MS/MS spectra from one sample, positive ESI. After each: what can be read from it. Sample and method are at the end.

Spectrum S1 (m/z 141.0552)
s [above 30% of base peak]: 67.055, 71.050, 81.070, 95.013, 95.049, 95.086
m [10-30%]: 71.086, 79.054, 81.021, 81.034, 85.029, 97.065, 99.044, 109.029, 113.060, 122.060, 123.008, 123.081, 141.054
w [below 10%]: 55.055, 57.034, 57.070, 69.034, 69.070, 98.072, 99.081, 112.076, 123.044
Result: Likely formula C7H8O3 ([M+H]+, ion C7H9O3+). Confidence 0.98. RT 0.4 min.
Structure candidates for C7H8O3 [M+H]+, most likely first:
2-Methoxyhydroquinone, COc1cc(O)ccc1O: 0.22
Gentisyl alcohol, OCc1cc(O)ccc1O: 0.06
2-methoxyresorcinol, COc1c(O)cccc1O: 0.04
4-methoxybenzene-1,3-diol, COc1ccc(O)cc1O: 0.04
none of these: 0.64
Peaks:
55.055 = C4H7+ (loss of C3H2O3)
57.034 = C3H5O+ (loss of C4H4O2)
57.070 = C4H9+ (loss of C3O3)
67.055 = C5H7+ (loss of C2H2O3)
69.034 = C4H5O+ (loss of C3H4O2)
69.070 = C5H9+ (loss of C2O3)
71.050 = C4H7O+ (loss of C3H2O2)
79.054 = C6H7+ (loss of CH2O3)
81.034 = C5H5O+ (loss of C2H4O2)
85.029 = C4H5O2+ (loss of C3H4O)
95.013 = C5H3O2+ (loss of C2H6O)
95.049 = C6H7O+ (loss of CH2O2)
97.065 = C6H9O+ (loss of CO2)
99.044 = C5H7O2+ (loss of C2H2O)
109.029 = C6H5O2+ (loss of CH4O)
113.060 = C6H9O2+ (loss of CO)
123.044 = C7H7O2+ (loss of H2O)
141.054 = C7H9O3+ (precursor)

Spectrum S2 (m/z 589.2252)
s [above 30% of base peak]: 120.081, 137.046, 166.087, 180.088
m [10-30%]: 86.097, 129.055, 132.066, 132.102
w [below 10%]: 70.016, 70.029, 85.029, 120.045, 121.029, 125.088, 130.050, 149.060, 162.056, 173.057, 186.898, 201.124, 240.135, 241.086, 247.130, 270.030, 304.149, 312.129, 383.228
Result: Fragments with one fitting formula: 132.102 C6H14NO2+, 132.066 C5H10NO3+, 120.081 C8H10N+, 86.097 C5H12N+. Often a marker: 120.081 (phenylalanine immonium), 86.097 (leucine or isoleucine immonium); isomers are possible. RT 0.7 min.

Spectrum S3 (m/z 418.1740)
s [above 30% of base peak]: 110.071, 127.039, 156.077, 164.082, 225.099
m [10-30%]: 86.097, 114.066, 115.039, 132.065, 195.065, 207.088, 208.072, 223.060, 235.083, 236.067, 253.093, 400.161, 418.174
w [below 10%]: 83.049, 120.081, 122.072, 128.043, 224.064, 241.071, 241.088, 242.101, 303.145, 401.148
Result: Tentatively NC(CC(=O)O)C(=O)NC(Cc1cnc[nH]1)C(=O)NC(Cc1ccccc1)C(=O)O or a related isomer (C19H23N5O6, [M+H]+). Confidence 0.52. RT 0.7 min.
Structure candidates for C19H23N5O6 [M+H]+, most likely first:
NC(CC(=O)O)C(=O)NC(Cc1cnc[nH]1)C(=O)NC(Cc1ccccc1)C(=O)O: 0.26
none of these: 0.74
Peaks:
83.049 = C5H7O+
86.097 = C5H12N+
110.071 = C5H8N3+
114.066 = C4H8N3O+
115.039 = C5H7O3+
120.081 = C8H10N+
122.072 = C6H8N3+
127.039 = C6H7O3+
132.065 = C5H10NO3+
156.077 = C6H10N3O2+
164.082 = C8H10N3O+
195.065 = C10H11O4+
207.088 = C9H11N4O2+
208.072 = C9H10N3O3+
223.060 = C11H11O5+
225.099 = C9H13N4O3+
235.083 = C10H11N4O3+
236.067 = C10H10N3O4+
241.071 = C11H13O6+
253.093 = C10H13N4O4+
303.145 = C15H19N4O3+
400.161 = C19H22N5O5+ (loss of H2O)
401.148 = C19H21N4O6+ (loss of NH3)
418.174 = C19H24N5O6+ (precursor)

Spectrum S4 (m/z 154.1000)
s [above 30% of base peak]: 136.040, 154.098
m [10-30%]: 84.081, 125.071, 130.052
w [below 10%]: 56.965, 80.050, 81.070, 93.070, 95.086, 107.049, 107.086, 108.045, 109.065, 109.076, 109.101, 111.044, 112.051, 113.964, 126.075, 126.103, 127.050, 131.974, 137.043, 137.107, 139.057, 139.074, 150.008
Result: Likely formula C7H11N3O ([M+H]+, ion C7H12N3O+). Much of the strong signal is not assigned to this ion. RT 0.7 min.

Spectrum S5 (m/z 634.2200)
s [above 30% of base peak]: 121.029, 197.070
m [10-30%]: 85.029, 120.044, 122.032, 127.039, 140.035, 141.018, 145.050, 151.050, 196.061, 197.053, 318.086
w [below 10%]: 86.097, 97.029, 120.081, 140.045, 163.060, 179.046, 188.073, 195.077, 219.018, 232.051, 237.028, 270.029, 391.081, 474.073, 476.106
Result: Ion formula probably C23H40NO19+. Confidence 0.66. RT 0.9 min.
Structure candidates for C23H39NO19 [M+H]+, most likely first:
Glycan 3'-Sialyllactose, CC(=O)NC1C(O)CC(OC2C(O)C(CO)OC(OC3C(CO)OC(O)C(O)C3O)C2O)(C(=O)O)OC1C(O)C(O)CO: 0.36
3'-Sialyllactose, CC(=O)NC1C(O)CC(OC2C(O)C(CO)OC(OC(C(O)CO)C(O)C(O)C=O)C2O)(C(=O)O)OC1C(O)C(O)CO: 0.06
none of these: 0.58
Peaks:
85.029 = C4H5O2+
97.029 = C5H5O2+
120.044 = C7H6NO+
120.081 = C8H10N+
121.029 = C7H5O2+
127.039 = C6H7O3+
140.035 = C6H6NO3+
141.018 = C6H5O4+
145.050 = C6H9O4+
163.060 = C6H11O5+
196.061 = C9H10NO4+
197.070 = C9H11NO4+•
474.073 = C14H20NO17+

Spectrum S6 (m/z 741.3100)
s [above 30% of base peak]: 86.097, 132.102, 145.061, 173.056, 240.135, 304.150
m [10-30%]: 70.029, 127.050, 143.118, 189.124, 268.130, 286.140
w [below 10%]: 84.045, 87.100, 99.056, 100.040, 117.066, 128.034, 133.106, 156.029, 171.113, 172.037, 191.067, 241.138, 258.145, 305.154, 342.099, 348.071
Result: Fragments with one fitting formula: 145.061 C5H9N2O3+, 143.118 C7H15N2O+, 127.050 C5H7N2O2+, 86.097 C5H12N+, 70.029 C3H4NO+. Often a marker: 86.097 (leucine or isoleucine immonium); isomers are possible. RT 1.0 min.

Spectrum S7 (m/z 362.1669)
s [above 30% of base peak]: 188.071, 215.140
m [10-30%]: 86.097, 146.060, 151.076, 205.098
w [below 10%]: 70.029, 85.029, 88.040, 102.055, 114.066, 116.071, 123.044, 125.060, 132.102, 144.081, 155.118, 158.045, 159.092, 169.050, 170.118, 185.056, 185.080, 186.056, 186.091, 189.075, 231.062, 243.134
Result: Fragments with one fitting formula: 102.055 C4H8NO2+, 88.040 C3H6NO2+, 86.097 C5H12N+. Often a marker: 86.097 (leucine or isoleucine immonium); isomers are possible. RT 1.0 min.

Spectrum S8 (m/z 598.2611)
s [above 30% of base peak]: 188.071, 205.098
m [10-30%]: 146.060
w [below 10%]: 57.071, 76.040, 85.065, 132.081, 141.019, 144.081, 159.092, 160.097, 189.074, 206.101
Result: Candidate ion formulas, none certain: C27H40N3O12+ 0.13. RT 1.1 min.

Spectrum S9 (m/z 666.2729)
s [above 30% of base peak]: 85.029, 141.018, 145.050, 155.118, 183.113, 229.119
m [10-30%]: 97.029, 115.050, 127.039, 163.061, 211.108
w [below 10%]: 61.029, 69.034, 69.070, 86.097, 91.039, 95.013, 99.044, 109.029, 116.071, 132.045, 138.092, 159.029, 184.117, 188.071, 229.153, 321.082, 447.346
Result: Fragments with one fitting formula: 155.118 C8H15N2O+, 116.071 C5H10NO2+, 115.050 C4H7N2O2+, 97.029 C5H5O2+, 86.097 C5H12N+, 85.029 C4H5O2+. Candidate ion formulas, none certain: C27H44N3O16+ 0.23. RT 1.1 min.

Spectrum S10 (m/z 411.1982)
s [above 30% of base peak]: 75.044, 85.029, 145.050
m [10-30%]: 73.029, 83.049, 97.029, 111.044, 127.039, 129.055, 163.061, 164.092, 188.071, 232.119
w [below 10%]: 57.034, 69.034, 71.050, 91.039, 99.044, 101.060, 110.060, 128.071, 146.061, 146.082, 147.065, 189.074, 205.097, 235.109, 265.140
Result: Fragments with one fitting formula: 85.029 C4H5O2+, 83.049 C5H7O+, 75.044 C3H7O2+, 73.029 C3H5O2+, 71.050 C4H7O+, 57.034 C3H5O+. Candidate ion formulas, none certain: C17H35N2O5S2+ 0.14. RT 1.1 min.

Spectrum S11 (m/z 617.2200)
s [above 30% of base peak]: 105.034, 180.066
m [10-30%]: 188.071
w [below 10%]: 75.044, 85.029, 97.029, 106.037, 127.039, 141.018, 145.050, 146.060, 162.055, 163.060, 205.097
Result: Fragments with one fitting formula: 85.029 C4H5O2+. Candidate ion formulas, none certain: C26H37N2O15+ 0.13. RT 1.2 min.

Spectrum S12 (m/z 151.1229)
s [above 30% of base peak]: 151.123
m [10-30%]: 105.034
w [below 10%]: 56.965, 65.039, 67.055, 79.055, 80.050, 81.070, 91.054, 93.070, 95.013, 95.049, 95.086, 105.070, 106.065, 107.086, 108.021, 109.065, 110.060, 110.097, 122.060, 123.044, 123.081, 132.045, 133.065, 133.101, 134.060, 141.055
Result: Ion formula probably C9H15N2+. The call may need more than this one scan. RT 1.4 min.

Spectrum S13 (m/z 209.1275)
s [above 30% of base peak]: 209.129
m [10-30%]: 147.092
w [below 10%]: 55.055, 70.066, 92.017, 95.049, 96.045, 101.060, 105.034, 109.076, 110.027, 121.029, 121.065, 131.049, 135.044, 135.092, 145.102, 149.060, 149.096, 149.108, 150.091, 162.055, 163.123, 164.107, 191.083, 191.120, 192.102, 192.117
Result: Ion formula probably C11H17N2O2+. A better scan would help confirm this. Confidence 0.85. RT 1.6 min.
Peaks:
55.055 = C4H7+
70.066 = C4H8N+
95.049 = C6H7O+
96.045 = C5H6NO+
101.060 = C5H9O2+
105.034 = C7H5O+
109.076 = C6H9N2+
121.029 = C7H5O2+ (loss of C4H12N2)
121.065 = C8H9O+ (loss of C3H8N2O)
131.049 = C9H7O+ (loss of C2H10N2O)
135.044 = C8H7O2+ (loss of C3H10N2)
135.092 = C8H11N2+ (loss of C3H6O2)
147.092 = C9H11N2+ (loss of C2H6O2)
149.060 = C9H9O2+ (loss of C2H8N2)
149.108 = C9H13N2+ (loss of C2H4O2)
150.091 = C9H12NO+ (loss of C2H5NO)
163.123 = C10H15N2+ (loss of CH2O2)
164.107 = C10H14NO+ (loss of CH3NO)
192.102 = C11H14NO2+ (loss of NH3)
209.129 = C11H17N2O2+ (precursor)

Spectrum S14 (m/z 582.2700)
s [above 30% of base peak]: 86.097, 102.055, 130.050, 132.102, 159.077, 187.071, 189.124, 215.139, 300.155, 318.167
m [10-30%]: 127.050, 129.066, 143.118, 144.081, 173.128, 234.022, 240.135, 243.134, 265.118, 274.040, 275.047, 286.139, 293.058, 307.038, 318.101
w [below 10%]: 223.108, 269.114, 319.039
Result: Fragments with one fitting formula: 159.077 C6H11N2O3+, 144.081 C10H10N+, 130.050 C5H8NO3+, 129.066 C5H9N2O2+, 127.050 C5H7N2O2+, 102.055 C4H8NO2+, 86.097 C5H12N+. Often a marker: 86.097 (leucine or isoleucine immonium); isomers are possible. RT 1.7 min.

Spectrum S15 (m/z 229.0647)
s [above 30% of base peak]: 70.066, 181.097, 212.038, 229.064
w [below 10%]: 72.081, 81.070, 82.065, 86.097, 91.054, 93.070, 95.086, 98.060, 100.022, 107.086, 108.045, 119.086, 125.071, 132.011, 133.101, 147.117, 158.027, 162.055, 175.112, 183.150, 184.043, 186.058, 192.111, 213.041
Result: Likely formula C9H12N2O3S ([M+H]+, ion C9H13N2O3S+). A better scan would help confirm this. Confidence 0.73. RT 1.8 min.
Structure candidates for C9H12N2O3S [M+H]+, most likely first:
CC(=O)NC(CSc1ccc[nH]1)C(=O)O (in silico): 0.14
none of these: 0.86
Peaks:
70.066 = C4H8N+
125.071 = C6H9N2O+
181.097 = C9H13N2O2+ (loss of OS)
186.058 = C8H12NO2S+ (loss of HNCO)
212.038 = C9H10NO3S+ (loss of NH3)
229.064 = C9H13N2O3S+ (precursor)

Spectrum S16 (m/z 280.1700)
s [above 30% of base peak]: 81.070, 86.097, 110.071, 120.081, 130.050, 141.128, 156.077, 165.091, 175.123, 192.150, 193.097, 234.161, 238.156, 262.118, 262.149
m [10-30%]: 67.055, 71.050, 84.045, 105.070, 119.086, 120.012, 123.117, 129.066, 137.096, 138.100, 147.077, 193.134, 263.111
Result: Fragments with one fitting formula: 120.081 C8H10N+, 119.086 C9H11+, 105.070 C8H9+, 86.097 C5H12N+, 84.045 C4H6NO+, 81.070 C6H9+, 71.050 C4H7O+, 67.055 C5H7+. Often a marker: 120.081 (phenylalanine immonium), 86.097 (leucine or isoleucine immonium), 84.045 (glutamate or glutamine fragment); isomers are possible. RT 2.2 min.

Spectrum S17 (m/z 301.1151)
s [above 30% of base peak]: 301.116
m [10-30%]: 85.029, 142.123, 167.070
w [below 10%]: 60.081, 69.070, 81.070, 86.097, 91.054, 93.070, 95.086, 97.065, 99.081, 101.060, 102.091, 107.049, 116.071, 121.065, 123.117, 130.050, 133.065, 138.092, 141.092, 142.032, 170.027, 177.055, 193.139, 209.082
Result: Fragments with one fitting formula: 141.092 C8H13O2+, 130.050 C5H8NO3+, 123.117 C9H15+, 116.071 C5H10NO2+, 101.060 C5H9O2+, 95.086 C7H11+, 93.070 C7H9+, 91.054 C7H7+, 86.097 C5H12N+, 85.029 C4H5O2+, 81.070 C6H9+, 69.070 C5H9+, 60.081 C3H10N+. Often a marker: 86.097 (leucine or isoleucine immonium), 85.029 (the acylcarnitine marker); isomers are possible. RT 2.2 min.

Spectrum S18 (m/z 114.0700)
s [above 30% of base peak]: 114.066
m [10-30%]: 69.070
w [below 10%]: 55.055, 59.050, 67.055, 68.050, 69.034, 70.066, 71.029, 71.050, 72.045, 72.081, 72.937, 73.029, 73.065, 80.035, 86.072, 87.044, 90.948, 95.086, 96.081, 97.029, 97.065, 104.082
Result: Fragments with one fitting formula: 59.050 C3H7O+, 55.055 C4H7+. RT 2.4 min.

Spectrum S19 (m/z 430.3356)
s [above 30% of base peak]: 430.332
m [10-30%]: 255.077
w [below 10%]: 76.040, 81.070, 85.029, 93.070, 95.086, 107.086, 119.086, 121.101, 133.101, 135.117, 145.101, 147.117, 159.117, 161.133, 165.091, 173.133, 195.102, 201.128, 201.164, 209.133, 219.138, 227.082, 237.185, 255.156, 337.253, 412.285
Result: Fragments with one fitting formula: 173.133 C13H17+, 161.133 C12H17+, 159.117 C12H15+, 147.117 C11H15+, 145.101 C11H13+, 135.117 C10H15+, 133.101 C10H13+, 121.101 C9H13+, 119.086 C9H11+, 107.086 C8H11+, 95.086 C7H11+, 93.070 C7H9+, 85.029 C4H5O2+, 81.070 C6H9+, 76.040 C2H6NO2+. RT 2.9 min.

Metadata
Organism: Homo sapiens
Instrument: Q Exactive
Study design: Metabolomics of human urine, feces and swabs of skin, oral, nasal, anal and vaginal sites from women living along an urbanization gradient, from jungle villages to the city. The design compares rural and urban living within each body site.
This injection: method: C18 positive ESI, Q Exactive; material: urine; extract: methanol; clinical group: healthy
Dataset: Amerindians UrbanizationGradient
